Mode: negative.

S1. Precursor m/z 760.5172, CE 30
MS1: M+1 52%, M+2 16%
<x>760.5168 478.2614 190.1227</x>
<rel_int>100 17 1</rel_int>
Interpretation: Ion formula probably C44H76NO5P2-. A better scan would help confirm this. Eluted at 203 s.
Peak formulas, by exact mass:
760.5168 precursor
478.2614 C26H42NO3P2-
190.1227 C12H16NO-

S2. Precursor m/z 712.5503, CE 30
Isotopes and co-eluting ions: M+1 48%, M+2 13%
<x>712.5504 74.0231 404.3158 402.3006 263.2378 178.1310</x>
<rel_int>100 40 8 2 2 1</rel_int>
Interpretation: C44H74NO6-; most likely C44H75NO6 as [M-H]-. No structure assigned. Eluted at 219 s.

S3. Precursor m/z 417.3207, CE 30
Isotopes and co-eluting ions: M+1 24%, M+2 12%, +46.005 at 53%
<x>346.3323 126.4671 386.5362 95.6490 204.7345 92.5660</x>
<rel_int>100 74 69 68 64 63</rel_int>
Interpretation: Composition C23H45O6-; not identified further. A better scan would help confirm this. Much of the strong signal is not assigned to this ion. Eluted at 201 s.

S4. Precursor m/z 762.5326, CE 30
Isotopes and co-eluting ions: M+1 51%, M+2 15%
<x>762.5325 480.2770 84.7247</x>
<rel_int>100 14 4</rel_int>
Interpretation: C44H76NO7S-; most likely C44H77NO7S as [M-H]-. No structure assigned. A better scan would help confirm this. Eluted at 216 s.
Peak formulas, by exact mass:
762.5325 precursor
480.2770 C26H42NO5S-
Chance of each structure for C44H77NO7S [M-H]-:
CCCCCCCCC=CCCCCCCCC(=O)OC1CCC2(C)C(CCC3C2CC(O)C2(C)C(C(C)CCC(=O)NCCS(=O)(=O)O)CCC32)C1, p=0.34
something else, p=0.66

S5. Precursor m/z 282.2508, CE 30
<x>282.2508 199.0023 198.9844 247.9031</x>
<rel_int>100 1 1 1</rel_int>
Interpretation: Ion formula probably C18H33O2-. The selected precursor is its M+1 isotope peak. Eluted at 196 s.

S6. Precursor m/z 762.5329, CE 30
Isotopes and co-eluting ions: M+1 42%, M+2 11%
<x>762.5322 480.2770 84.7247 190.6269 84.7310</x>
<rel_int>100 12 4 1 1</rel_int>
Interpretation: C44H76NO7S-; most likely C44H77NO7S as [M-H]-. No structure assigned. A better scan would help confirm this. Eluted at 211 s.
Peak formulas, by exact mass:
762.5322 precursor
480.2770 C26H42NO5S-
Chance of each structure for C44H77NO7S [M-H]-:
CCCCCCCCC=CCCCCCCCC(=O)OC1CCC2(C)C(CCC3C2CC(O)C2(C)C(C(C)CCC(=O)NCCS(=O)(=O)O)CCC32)C1, p=0.34
something else, p=0.66

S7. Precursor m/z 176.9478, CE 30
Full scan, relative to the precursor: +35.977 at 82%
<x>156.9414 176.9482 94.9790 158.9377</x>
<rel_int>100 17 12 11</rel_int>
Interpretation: Neutral losses: H2O to 158.9377, HF to 156.9414. Eluted at 207 s.

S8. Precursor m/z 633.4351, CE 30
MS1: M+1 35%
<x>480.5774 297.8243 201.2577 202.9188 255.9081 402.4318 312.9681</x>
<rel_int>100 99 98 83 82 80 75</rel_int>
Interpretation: Ion formula probably C37H61O8-. A better scan would help confirm this. Much of the strong signal is not assigned to this ion. Eluted at 221 s.

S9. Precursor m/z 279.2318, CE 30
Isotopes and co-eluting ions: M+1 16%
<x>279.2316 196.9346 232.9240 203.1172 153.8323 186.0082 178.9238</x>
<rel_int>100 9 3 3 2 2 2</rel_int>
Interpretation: Composition C18H31O2-; not identified further. Possibly formed in the source. Eluted at 210 s.

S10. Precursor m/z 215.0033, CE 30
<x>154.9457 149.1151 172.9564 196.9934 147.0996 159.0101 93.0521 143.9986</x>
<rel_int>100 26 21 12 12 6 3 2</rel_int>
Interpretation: Tentative formulas, best first: C10H9Cl2O-, score 0.64. Top candidate: [M-H]- of C10H10Cl2O. The spectrum may be mixed. Eluted at 206 s.

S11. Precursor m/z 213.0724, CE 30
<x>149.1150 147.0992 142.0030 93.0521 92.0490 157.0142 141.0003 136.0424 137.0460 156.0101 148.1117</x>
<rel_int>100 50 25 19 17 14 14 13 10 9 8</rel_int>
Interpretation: No confident match or formula. The spectrum may be mixed. Eluted at 219 s.

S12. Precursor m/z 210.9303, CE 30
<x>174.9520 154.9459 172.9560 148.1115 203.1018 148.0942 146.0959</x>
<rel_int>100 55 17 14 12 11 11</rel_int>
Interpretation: Reads as inorganic or metal-containing ion. Eluted at 218 s.

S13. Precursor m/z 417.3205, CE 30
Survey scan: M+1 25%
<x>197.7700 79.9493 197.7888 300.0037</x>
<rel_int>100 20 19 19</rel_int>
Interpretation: Composition C23H45O6-; not identified further. A better scan would help confirm this. Much of the strong signal is not assigned to this ion. Eluted at 199 s.

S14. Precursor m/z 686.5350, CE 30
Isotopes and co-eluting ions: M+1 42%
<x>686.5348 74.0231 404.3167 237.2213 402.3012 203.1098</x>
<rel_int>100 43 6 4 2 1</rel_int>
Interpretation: Ion formula probably C42H72NO6-. Eluted at 216 s.

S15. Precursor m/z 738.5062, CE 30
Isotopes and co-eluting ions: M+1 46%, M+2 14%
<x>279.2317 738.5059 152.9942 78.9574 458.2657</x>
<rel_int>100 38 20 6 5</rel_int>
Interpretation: C41H73NO8P-; most likely C41H74NO8P as [M-H]-. No structure assigned. Class: Glycerophospholipids. Eluted at 219 s.
Peak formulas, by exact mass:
738.5059 precursor
458.2657 C23H41NO6P-
279.2317 C18H31O2-
152.9942 C3H6O5P-
Chance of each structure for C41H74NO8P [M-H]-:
LNAPE 18:2/N-18:2, CCCCCC=CCC=CCCCCCCCC(=O)NCCOP(=O)(O)OCC(O)COC(=O)CCCCCCCC=CCC=CCCCCC, p=0.30
something else, p=0.70

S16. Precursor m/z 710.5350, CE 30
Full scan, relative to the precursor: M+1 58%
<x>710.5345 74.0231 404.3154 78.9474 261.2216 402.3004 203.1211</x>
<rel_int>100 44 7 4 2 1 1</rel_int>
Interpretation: Ion formula probably C44H72NO6-. Eluted at 202 s.

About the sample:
Source: Homo sapiens
Instrument: Thermo Q Exactive Plus Orbitrap
Method: CSH, negative mode
Time: time point 10
Material: jejunum lumen supernatant
This injection: factor: Time point 10
Title: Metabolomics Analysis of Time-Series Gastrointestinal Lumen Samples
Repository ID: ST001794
